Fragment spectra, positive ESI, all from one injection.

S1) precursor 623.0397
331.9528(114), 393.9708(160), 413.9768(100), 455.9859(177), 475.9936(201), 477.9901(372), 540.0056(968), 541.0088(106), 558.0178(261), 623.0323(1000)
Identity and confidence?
Likely inorganic or metal-containing ion. A better scan would help confirm this. Estimated probability 0.74. tR 0.6 min.

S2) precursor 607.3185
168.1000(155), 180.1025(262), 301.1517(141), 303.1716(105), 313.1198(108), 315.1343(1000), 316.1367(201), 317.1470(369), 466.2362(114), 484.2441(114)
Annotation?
Ion C33H43N4O7+, likely [M+H]+ of C33H42N4O7; structure open. Class: Tetrapyrroles and derivatives. A better scan would help confirm this. Estimated probability 0.81. tR 4.3 min.
Peak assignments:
168.1000 = C9H14NO2+
180.1025 = C10H14NO2+

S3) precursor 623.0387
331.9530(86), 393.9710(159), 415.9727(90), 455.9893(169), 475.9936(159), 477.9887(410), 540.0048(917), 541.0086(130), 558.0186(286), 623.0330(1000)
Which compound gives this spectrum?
Likely inorganic or metal-containing ion. A better scan would help confirm this. Estimated probability 0.75. tR 4.3 min.

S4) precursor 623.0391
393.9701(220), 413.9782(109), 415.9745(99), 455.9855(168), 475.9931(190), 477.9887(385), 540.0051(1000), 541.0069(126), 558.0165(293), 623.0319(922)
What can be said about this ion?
Likely inorganic or metal-containing ion. A better scan would help confirm this. Estimated probability 0.76. tR 2.7 min.

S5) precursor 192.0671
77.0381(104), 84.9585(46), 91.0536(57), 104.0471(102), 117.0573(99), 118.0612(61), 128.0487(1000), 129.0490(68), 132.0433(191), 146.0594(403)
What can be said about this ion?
Likely (2-oxo-2,3-dihydro-1H-indol-3-yl)acetic acid, O=C(O)CC1C(O)=Nc2ccccc21 (C10H9NO3, [M+H]+). Class: Indoles and derivatives. Estimated probability 0.86. tR 2.6 min.
Peak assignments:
77.0381 = C6H5+ phenyl
91.0536 = C7H7+ benzyl/tropylium
104.0471 = C7H6N+ (loss of C3H4O3)
128.0487 = C9H6N+ (loss of CH2O2 + H2O)
132.0433 = C8H6NO+ (loss of C2H4O2)
146.0594 = C9H8NO+ (loss of CH2O2)
Candidates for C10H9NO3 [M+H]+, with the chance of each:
(2-oxo-2,3-dihydro-1H-indol-3-yl)acetic acid, O=C(O)CC1C(O)=Nc2ccccc21, p=86%
other, p=14%

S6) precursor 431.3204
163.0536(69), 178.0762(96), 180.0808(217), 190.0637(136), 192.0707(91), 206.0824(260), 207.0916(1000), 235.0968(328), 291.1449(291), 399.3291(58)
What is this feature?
Best ion formula, uncertain: C27H43O4+. A better scan would help confirm this. Some main peaks are unassigned, so the spectrum may be mixed. tR 5.5 min.

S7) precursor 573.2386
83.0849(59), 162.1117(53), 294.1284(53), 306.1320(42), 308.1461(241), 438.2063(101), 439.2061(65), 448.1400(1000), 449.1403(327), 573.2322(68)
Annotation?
Best ion formula, uncertain: C33H34FN2O6+. This ion alone may not settle the call. Estimated probability 0.80. tR 5.2 min.
Peak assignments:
83.0849 = C6H11+
162.1117 = C7H16NO3+
449.1403 = C26H22FO6+ (loss of C7H12N2)
573.2322 = C33H34FN2O6+ precursor

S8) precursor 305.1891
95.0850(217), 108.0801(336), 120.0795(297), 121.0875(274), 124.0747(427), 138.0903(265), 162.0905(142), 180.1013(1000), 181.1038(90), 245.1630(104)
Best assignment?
Best ion formula, uncertain: C17H25N2O3+. Estimated probability 0.66. tR 3.7 min.
Peak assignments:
95.0850 = C7H11+
108.0801 = C7H10N+ (loss of C10H15NO3)
120.0795 = C8H10N+ (loss of C9H15NO3)
124.0747 = C7H10NO+ (loss of C10H15NO2)
138.0903 = C8H12NO+ (loss of C9H13NO2)
162.0905 = C10H12NO+ (loss of C7H13NO2)
180.1013 = C10H14NO2+ (loss of C7H11NO)
245.1630 = C15H21N2O+ (loss of C2H4O2)

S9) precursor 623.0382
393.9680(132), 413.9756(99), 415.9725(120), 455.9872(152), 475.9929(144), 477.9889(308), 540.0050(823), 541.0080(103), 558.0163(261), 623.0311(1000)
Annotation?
Likely inorganic or metal-containing ion. A better scan would help confirm this. Estimated probability 0.78. tR 5.3 min.

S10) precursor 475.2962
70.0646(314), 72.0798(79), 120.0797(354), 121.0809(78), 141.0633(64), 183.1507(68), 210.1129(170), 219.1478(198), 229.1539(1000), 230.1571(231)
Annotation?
Ion C25H39N4O5+, likely [M+H]+ of C25H38N4O5; structure open. A better scan would help confirm this. Estimated probability 0.81. tR 3.7 min.
Peak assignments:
70.0646 = C4H8N+
72.0798 = C4H10N+
120.0797 = C8H10N+
141.0633 = C6H9N2O2+
210.1129 = C11H16NO3+
219.1478 = C13H19N2O+
229.1539 = C11H21N2O3+

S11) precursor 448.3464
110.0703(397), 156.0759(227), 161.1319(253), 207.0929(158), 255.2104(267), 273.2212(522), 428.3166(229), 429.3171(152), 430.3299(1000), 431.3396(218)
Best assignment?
Best ion formula, uncertain: C27H46NO4+. Class: Steroids and steroid derivatives. Estimated probability 0.66. tR 4.3 min.
Peak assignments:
161.1319 = C12H17+
255.2104 = C19H27+ (loss of C8H19NO4)
273.2212 = C19H29O+ (loss of C8H17NO3)
430.3299 = C27H44NO3+ (loss of H2O)

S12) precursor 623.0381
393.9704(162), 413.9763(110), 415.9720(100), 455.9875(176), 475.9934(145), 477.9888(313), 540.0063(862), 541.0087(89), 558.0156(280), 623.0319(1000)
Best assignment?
Likely inorganic or metal-containing ion. A better scan would help confirm this. Estimated probability 0.78. tR 4.8 min.

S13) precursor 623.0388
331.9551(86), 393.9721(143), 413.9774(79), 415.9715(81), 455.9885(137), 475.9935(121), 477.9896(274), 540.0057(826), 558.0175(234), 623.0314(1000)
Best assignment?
Likely inorganic or metal-containing ion. A better scan would help confirm this. Estimated probability 0.74. tR 1.1 min.

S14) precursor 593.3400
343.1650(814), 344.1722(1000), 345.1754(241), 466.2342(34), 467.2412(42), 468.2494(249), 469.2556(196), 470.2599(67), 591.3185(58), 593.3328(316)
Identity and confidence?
Ion C33H45N4O6+, likely [M+H]+ of C33H44N4O6; structure open. Class: Tetrapyrroles and derivatives. Estimated probability 0.88. tR 4.1 min.
Peak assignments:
344.1722 = C22H22N3O+
467.2412 = C28H35O6+ (loss of C5H10N4)
469.2556 = C28H37O6+ (loss of C5H8N4)
593.3328 = C33H45N4O6+ precursor
Candidates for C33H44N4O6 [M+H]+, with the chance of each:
CCC1=C(C)C(=O)NC1CC1=NC(=Cc2[nH]c(CC3NC(=O)C(CC)C3C)c(C)c2CCC(=O)O)C(CCC(=O)O)=C1C (in silico), p=12%
CCC=C(C)C(Cc1[nH]c(C=C2N=C(CC3NC(=O)C(C)=C3CC)C(C)=C2CCC(=O)O)c(CCC(=O)O)c1C)NC=O, p=4%
other, p=84%

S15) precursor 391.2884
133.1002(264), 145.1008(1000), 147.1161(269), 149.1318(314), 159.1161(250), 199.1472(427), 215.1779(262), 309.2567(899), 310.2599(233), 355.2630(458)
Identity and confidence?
Tentatively 12-Ketolithocholic acid, CC(CCC(=O)O)C1CCC2C3CCC4CC(O)CCC4(C)C3CC(=O)C12C (C24H38O4, [M+H]+). Class: Steroids and steroid derivatives. Estimated probability 0.56. tR 5.7 min.
Peak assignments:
133.1002 = C10H13+
145.1008 = C11H13+
147.1161 = C11H15+
149.1318 = C11H17+
159.1161 = C12H15+
199.1472 = C15H19+ (loss of C9H20O4)
215.1779 = C16H23+ (loss of C8H16O4)
309.2567 = C23H33+ (loss of CH6O4)
355.2630 = C24H35O2+ (loss of 2 H2O)
Candidates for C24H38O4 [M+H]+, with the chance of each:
12-Ketolithocholic acid, CC(CCC(=O)O)C1CCC2C3CCC4CC(O)CCC4(C)C3CC(=O)C12C, p=56%
CC(CC(O)C(=O)O)C1CCC2C3CCC4CCCCC4(C)C3CC(=O)C12C, p=5%
7beta-Hydroxy-12-oxo-5beta-cholan-24-oic Acid, CC(CCC(=O)O)C1CCC2C3C(O)CC4CCCCC4(C)C3CC(=O)C12C, p=4%
other, p=35%

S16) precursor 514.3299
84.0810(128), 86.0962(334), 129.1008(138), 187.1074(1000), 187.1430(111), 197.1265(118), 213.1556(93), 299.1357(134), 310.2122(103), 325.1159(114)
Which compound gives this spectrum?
Best ion formula, uncertain: C24H44N5O7+. A better scan would help confirm this. Estimated probability 0.72. tR 3.3 min.
Peak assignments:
84.0810 = C5H10N+
86.0962 = C5H12N+
129.1008 = C6H13N2O+
187.1074 = C8H15N2O3+
187.1430 = C9H19N2O2+
197.1265 = C10H17N2O2+
299.1357 = C12H19N4O5+

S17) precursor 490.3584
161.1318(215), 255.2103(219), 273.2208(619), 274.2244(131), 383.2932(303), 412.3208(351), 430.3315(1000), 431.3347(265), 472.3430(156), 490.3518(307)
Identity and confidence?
Best ion formula, uncertain: C29H48NO5+. A better scan would help confirm this. Estimated probability 0.84. tR 4.6 min.
Peak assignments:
161.1318 = C12H17+
255.2103 = C19H27+
273.2208 = C19H29O+
383.2932 = C26H39O2+ (loss of C3H9NO3)
412.3208 = C27H42NO2+ (loss of C2H6O3)
430.3315 = C27H44NO3+ (loss of C2H4O2)
472.3430 = C29H46NO4+ (loss of H2O)
490.3518 = C29H48NO5+ precursor

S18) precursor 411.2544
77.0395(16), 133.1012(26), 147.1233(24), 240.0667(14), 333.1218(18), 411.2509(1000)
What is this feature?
Best ion formula, uncertain: C24H36NaO4+. A better scan would help confirm this. tR 5.7 min.

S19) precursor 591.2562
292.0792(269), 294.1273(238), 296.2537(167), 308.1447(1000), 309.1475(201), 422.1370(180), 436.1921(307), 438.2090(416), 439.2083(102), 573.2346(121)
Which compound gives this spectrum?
Ion C33H36FN2O7+, likely [M+H]+ of C33H35FN2O7; structure open. A better scan would help confirm this. Estimated probability 0.90. tR 5.2 min.
Peak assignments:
422.1370 = C24H21FNO5+ (loss of C9H15NO2)
573.2346 = C33H34FN2O6+ (loss of H2O)

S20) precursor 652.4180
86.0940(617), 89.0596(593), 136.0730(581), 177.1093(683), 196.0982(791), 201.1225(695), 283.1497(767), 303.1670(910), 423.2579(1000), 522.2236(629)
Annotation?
The ion is C28H62NO15+. A better scan would help confirm this. tR 3.5 min.

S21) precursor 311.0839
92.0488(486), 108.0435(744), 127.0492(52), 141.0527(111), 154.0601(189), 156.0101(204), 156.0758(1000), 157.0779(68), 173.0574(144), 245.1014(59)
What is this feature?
Tentatively Sulfadimethoxine, COc1cc(NS(=O)(=O)c2ccc(N)cc2)nc(OC)n1 (C12H14N4O4S, [M+H]+). Class: Benzene and substituted derivatives. A better scan would help confirm this. Estimated probability 0.68. tR 3.9 min.
Peak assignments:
92.0488 = C6H6N+
108.0435 = C6H6NO+
127.0492 = C5H7N2O2+ (loss of C7H8N2O2S)
141.0527 = C7H9O3+ (loss of C5H6N4OS)
154.0601 = C6H8N3O2+ (loss of C6H7NO2S)
156.0101 = C6H6NO2S+ (loss of C6H9N3O2)
156.0758 = C6H10N3O2+ (loss of C6H5NO2S)
245.1014 = C12H13N4O2+ (loss of H2O2S)
Candidates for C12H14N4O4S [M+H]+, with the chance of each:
Sulfadimethoxine, COc1cc(NS(=O)(=O)c2ccc(N)cc2)nc(OC)n1, p=68%
Sulfadoxine, COc1ncnc(NS(=O)(=O)c2ccc(N)cc2)c1OC, p=7%
sulphamoprine, COc1cc(OC)nc(NS(=O)(=O)c2ccc(N)cc2)n1, p=5%
other, p=20%

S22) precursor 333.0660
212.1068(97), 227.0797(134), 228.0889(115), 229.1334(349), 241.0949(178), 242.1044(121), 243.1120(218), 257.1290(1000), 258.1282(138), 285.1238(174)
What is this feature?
The ion is C12H14N4NaO4S+. This ion alone may not settle the call. Some main peaks are unassigned, so the spectrum may be mixed. tR 3.9 min.

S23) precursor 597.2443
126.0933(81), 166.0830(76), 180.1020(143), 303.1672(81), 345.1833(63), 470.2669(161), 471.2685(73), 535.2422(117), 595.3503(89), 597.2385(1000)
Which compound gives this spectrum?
Likely para-Hydroxyatorvastatin, CC(C)c1c(C(=O)Nc2ccc(O)cc2)c(-c2ccccc2)c(-c2ccc(F)cc2)n1CCC(O)CC(O)CC(=O)O (C33H35FN2O6, [M+Na]+). Class: Pyrroles. This ion alone may not settle the call. Estimated probability 0.78. tR 5.0 min.
Peak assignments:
166.0830 = C7H13NNaO2+
597.2385 = C33H35FN2NaO6+ precursor

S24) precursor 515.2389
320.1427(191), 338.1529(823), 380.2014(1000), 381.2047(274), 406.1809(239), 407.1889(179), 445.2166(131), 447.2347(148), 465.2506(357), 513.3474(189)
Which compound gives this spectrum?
Best ion formula, uncertain: C31H32FN2O4+. Estimated probability 0.63. tR 5.7 min.
Peak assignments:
407.1889 = C28H24FN2+ (loss of C3H8O4)
445.2166 = C29H30FO3+ (loss of C2H2N2O)
447.2347 = C29H32FO3+ (loss of C2N2O)
Candidates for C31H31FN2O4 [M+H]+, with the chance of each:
CC(C)c1c(C(=O)Nc2ccc(O)cc2)c(-c2ccccc2)c(-c2ccc(F)cc2)n1CCCCC(=O)O (in silico), p=20%
other, p=80%

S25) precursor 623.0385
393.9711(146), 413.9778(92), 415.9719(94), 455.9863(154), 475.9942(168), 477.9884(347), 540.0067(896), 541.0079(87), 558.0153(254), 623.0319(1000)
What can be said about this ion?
Likely inorganic or metal-containing ion. A better scan would help confirm this. Estimated probability 0.78. tR 2.1 min.

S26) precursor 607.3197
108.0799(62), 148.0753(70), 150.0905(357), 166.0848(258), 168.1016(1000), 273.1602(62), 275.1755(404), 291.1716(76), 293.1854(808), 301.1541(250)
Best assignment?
Ion C33H43N4O7+, likely [M+H]+ of C33H42N4O7; structure open. Estimated probability 0.73. tR 4.8 min.
Peak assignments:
108.0799 = C7H10N+
148.0753 = C9H10NO+
150.0905 = C9H12NO+
166.0848 = C9H12NO2+
168.1016 = C9H14NO2+

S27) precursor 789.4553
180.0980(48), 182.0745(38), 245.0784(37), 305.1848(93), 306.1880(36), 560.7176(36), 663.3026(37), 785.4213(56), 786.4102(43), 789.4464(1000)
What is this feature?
Best ion formula, uncertain: C34H70NaO18+. A better scan would help confirm this. tR 3.7 min.

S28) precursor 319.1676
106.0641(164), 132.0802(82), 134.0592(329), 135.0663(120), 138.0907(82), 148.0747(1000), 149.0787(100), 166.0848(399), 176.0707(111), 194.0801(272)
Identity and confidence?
Ion C17H23N2O4+, likely [M+H]+ of C17H22N2O4; structure open. Estimated probability 0.85. tR 3.8 min.
Peak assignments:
106.0641 = C7H8N+
132.0802 = C9H10N+ (loss of C8H13NO4)
134.0592 = C8H8NO+ (loss of C9H15NO3)
138.0907 = C8H12NO+ (loss of C9H11NO3)
148.0747 = C9H10NO+ (loss of C8H13NO3)
166.0848 = C9H12NO2+ (loss of C8H11NO2)
176.0707 = C10H10NO2+ (loss of C7H13NO2)
194.0801 = C10H12NO3+ (loss of C7H11NO)

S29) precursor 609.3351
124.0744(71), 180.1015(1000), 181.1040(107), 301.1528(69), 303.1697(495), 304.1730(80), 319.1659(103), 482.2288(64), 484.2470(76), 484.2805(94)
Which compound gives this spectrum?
Ion C33H45N4O7+, likely [M+H]+ of C33H44N4O7; structure open. Class: Tetrapyrroles and derivatives. Estimated probability 0.83. tR 4.5 min.
Peak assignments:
124.0744 = C7H10NO+
180.1015 = C10H14NO2+
301.1528 = C17H21N2O3+
Candidates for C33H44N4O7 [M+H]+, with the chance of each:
CCC1=C(C)C(Cc2[nH]c(Cc3[nH]c(CC4NC(=O)C(C)=C4CCO)c(C)c3CCC(=O)O)c(CCC(=O)O)c2C)NC1=O, p=30%
CC=C1C(=O)NC(Cc2[nH]c(Cc3[nH]c(=CC4NC(=O)C(C)C4CC)c(=CO)c3CCC(=O)O)c(CCC(=O)O)c2C)C1C, p=4%
CCC1C(=O)NC(Cc2[nH]c(Cc3[nH]c(C=C4NC(=O)C(C)C4CC)c(C)c3CCC(=O)O)c(CCC(=O)O)c2C)C1=CO, p=4%
other, p=62%

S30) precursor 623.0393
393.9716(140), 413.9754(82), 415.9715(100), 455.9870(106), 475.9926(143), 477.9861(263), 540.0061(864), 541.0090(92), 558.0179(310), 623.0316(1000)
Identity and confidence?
Likely inorganic or metal-containing ion. A better scan would help confirm this. Estimated probability 0.74. tR 3.2 min.

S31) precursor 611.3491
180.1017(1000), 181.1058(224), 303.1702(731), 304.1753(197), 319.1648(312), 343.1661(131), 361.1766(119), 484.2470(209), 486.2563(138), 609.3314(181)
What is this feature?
Ion C33H47N4O7+, likely [M+H]+ of C33H46N4O7; structure open. A better scan would help confirm this. Estimated probability 0.71. tR 4.4 min.
Peak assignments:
180.1017 = C10H14NO2+

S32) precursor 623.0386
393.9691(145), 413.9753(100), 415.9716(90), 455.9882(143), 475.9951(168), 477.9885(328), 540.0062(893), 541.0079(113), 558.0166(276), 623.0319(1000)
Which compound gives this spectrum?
Likely inorganic or metal-containing ion. A better scan would help confirm this. Estimated probability 0.77. tR 1.6 min.

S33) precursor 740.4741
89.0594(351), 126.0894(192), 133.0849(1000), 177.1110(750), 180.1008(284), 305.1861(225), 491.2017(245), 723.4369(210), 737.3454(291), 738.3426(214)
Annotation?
Best ion formula, uncertain: C32H70NO17+. A better scan would help confirm this. Estimated probability 0.73. tR 3.6 min.
Peak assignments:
89.0594 = C4H9O2+
133.0849 = C6H13O3+
177.1110 = C8H17O4+
180.1008 = C10H14NO2+
305.1861 = C22H25O+
723.4369 = C32H67O17+ (loss of NH3)

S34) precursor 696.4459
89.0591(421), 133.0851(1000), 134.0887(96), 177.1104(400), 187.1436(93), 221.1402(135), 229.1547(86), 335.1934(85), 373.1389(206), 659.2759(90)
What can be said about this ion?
[M+NH4]+ of C30H62O16; a weak lead is HO-PEG15-OH, OCCOCCOCCOCCOCCOCCOCCOCCOCCOCCOCCOCCOCCOCCOCCO or something close to it. Estimated probability 0.54. tR 3.6 min.
Peak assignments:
89.0591 = C4H9O2+
133.0851 = C6H13O3+
177.1104 = C8H17O4+
229.1547 = C16H21O+
Candidates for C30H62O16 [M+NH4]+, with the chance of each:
HO-PEG15-OH, OCCOCCOCCOCCOCCOCCOCCOCCOCCOCCOCCOCCOCCOCCOCCO, p=24%
other, p=76%

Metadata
Species: Homo sapiens
Instrument: maXis
Preparation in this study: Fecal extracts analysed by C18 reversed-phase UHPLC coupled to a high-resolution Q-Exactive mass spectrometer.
This injection: material: feces; clinical group: ulcerative colitis
Project: IBD Severity Part 2 Human Samples
Tags: Human, IBD, Fecal, Serum
